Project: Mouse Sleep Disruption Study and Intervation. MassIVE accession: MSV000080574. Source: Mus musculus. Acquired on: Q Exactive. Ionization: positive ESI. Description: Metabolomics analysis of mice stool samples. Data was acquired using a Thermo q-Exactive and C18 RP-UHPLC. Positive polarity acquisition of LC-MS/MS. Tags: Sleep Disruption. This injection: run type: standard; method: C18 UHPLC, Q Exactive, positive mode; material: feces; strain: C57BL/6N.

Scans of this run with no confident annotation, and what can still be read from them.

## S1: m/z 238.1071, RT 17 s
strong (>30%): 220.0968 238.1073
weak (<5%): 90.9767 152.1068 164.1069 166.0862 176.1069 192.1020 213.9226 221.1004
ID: Likely formula C12H15NO4 ([M+H]+, ion C12H16NO4+). Estimated probability 0.76.
Peak assignments: 152.1068 = C9H14NO+ (C3H2O3 lost) | 164.1069 = C10H14NO+ (C2H2O3 lost) | 166.0862 = C9H12NO2+ (C3H4O2 lost) | 176.1069 = C11H14NO+ (CH2O3 lost) | 192.1020 = C11H14NO2+ (CH2O2 lost) | 220.0968 = C12H14NO3+ (H2O lost) | 238.1073 = C12H16NO4+ (precursor)

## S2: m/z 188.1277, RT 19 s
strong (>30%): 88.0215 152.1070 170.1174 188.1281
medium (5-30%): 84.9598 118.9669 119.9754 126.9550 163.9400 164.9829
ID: Likely formula C9H17NO3 ([M+H]+, ion C9H18NO3+). Estimated probability 0.87.
Peak assignments: 152.1070 = C9H14NO+ (2 H2O lost) | 170.1174 = C9H16NO2+ (H2O lost) | 188.1281 = C9H18NO3+ (precursor)

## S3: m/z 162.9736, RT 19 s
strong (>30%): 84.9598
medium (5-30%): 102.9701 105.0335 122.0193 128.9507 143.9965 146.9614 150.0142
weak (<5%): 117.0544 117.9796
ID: Reads as inorganic or metal-containing ion. Estimated probability 0.80.

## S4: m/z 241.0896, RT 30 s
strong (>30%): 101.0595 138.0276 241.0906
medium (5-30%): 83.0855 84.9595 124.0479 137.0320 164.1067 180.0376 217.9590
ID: No confident formula. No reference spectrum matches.

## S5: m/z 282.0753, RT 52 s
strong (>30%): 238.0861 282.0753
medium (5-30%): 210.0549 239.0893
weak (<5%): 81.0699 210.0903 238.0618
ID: Likely formula C16H11NO4 ([M+H]+, ion C16H12NO4+). Estimated probability 0.81.
Peak assignments: 210.0549 = C13H8NO2+ (C3H4O2 lost) | 210.0903 = C14H12NO+ (C2O3 lost) | 238.0861 = C15H12NO2+ (CO2 lost) | 282.0753 = C16H12NO4+ (precursor)

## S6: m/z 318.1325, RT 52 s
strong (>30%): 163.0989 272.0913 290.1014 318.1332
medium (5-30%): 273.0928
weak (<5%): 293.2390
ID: Likely formula C17H19NO5 ([M+H]+, ion C17H20NO5+). Estimated probability 0.85.
Peak assignments: 163.0989 = C10H13NO+• | 272.0913 = C15H14NO4+ (C2H6O lost) | 290.1014 = C15H16NO5+ (C2H4 lost) | 318.1332 = C17H20NO5+ (precursor)

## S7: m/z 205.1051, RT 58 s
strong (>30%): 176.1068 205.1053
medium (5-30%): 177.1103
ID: Best ion formula, uncertain: C12H14NO2+. What was isolated is the M+1 isotope of that ion. Estimated probability 0.82.

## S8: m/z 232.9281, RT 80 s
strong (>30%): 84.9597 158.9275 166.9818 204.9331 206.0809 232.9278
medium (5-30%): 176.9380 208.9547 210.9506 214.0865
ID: Reads as inorganic or metal-containing ion. Estimated probability 0.80.

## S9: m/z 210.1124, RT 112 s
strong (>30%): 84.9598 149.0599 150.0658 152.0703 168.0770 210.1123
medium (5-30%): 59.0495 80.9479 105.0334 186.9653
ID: [M+H]+ of C11H15NO3; best candidate, uncertain: N,N-bis(2-hydroxyethyl)benzamide, O=C(c1ccccc1)N(CCO)CCO. A better scan would help confirm this. Estimated probability 0.58.
Peak assignments: 59.0495 = C3H7O+ | 105.0334 = C7H5O+ | 149.0599 = C9H9O2+ (C2H7NO lost) | 152.0703 = C8H10NO2+ (C3H6O lost) | 168.0770 = C9H12O3+• | 210.1123 = C11H16NO3+ (precursor)
Structure candidates for C11H15NO3 [M+H]+, most likely first: N,N-bis(2-hydroxyethyl)benzamide, O=C(c1ccccc1)N(CCO)CCO 58% | 2-(2-aminoethoxy)ethyl benzoate, NCCOCCOC(=O)c1ccccc1 3% | something else 39%

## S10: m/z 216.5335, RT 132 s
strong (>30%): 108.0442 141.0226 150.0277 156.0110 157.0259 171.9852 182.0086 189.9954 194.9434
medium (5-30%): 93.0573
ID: No confident formula. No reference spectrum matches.

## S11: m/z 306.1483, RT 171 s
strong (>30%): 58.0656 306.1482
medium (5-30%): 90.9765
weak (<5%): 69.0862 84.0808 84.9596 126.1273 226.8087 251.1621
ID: Best ion formula, uncertain: C20H20NO2+. This ion alone may not settle the call. Estimated probability 0.85.
Peak assignments: 58.0656 = C3H8N+ | 306.1482 = C20H20NO2+ (precursor)

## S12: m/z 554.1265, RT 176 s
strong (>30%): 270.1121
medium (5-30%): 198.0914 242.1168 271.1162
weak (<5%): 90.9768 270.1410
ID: Tentative formulas, best first: C25H25NNaO12+ (88% of fragment height). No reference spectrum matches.

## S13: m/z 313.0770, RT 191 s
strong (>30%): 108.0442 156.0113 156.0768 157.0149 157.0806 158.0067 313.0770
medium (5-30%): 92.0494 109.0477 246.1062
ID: No confident formula. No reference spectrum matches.

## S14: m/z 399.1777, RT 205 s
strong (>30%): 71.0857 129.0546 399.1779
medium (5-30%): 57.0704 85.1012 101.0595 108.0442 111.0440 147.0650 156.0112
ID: [M+Na]+ of C21H28O6, probably Bisphenol A bis(2,3-dihydroxypropyl) ether, CC(C)(c1ccc(OCC(O)CO)cc1)c1ccc(OCC(O)CO)cc1. This ion alone may not settle the call. Estimated probability 0.74.
Peak assignments: 57.0704 = C4H9+ | 71.0857 = C5H11+ | 85.1012 = C6H13+ | 101.0595 = C5H9O2+ | 111.0440 = C6H7O2+ | 129.0546 = C6H9O3+ | 147.0650 = C6H11O4+ | 399.1779 = C21H28NaO6+ (precursor)

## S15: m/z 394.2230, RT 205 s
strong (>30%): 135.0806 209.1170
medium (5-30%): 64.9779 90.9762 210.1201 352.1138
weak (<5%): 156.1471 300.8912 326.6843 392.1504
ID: [M+NH4]+ of C21H28O6, probably Bisphenol A bis(2,3-dihydroxypropyl) ether, CC(C)(c1ccc(OCC(O)CO)cc1)c1ccc(OCC(O)CO)cc1. A better scan would help confirm this. Estimated probability 0.78.
Peak assignments: 135.0806 = C9H11O+ | 209.1170 = C12H17O3+ from *C(C)(C)c1ccc(OCC(O)CO)cc1
Structure candidates for C21H28O6 [M+NH4]+, most likely first: Bisphenol A bis(2,3-dihydroxypropyl) ether, CC(C)(c1ccc(OCC(O)CO)cc1)c1ccc(OCC(O)CO)cc1 78% | something else 22%

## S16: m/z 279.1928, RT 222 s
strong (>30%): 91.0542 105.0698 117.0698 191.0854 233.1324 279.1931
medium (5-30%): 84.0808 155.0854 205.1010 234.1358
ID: No confident formula. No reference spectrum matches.

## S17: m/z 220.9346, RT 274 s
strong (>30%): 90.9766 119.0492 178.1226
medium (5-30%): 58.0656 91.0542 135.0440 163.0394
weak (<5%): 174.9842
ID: No confident formula. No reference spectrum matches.

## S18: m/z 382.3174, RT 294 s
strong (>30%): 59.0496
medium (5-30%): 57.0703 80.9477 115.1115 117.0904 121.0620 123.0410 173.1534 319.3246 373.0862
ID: No confident formula. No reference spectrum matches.

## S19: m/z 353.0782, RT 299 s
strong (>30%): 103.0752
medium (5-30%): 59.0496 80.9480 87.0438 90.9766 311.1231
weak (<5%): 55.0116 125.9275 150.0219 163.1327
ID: No confident formula. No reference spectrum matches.

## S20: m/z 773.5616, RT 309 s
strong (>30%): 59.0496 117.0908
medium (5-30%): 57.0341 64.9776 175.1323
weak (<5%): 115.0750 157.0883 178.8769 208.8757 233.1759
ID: [M+H]+ of C39H80O14, probably CC(O)COC(C)COC(C)COC(C)COC(C)COC(C)COC(C)COC(C)COC(C)COC(C)COC(C)COC(C)COC(C)CO. Class: Organooxygen compounds. Estimated probability 0.76.
Peak assignments: 57.0341 = C3H5O+ | 59.0496 = C3H7O+ | 115.0750 = C6H11O2+ | 117.0908 = C6H13O2+ | 175.1323 = C9H19O3+ | 233.1759 = C12H25O4+
Structure candidates for C39H80O14 [M+H]+, most likely first: CC(O)COC(C)COC(C)COC(C)COC(C)COC(C)COC(C)COC(C)COC(C)COC(C)COC(C)COC(C)COC(C)CO 76% | something else 24%
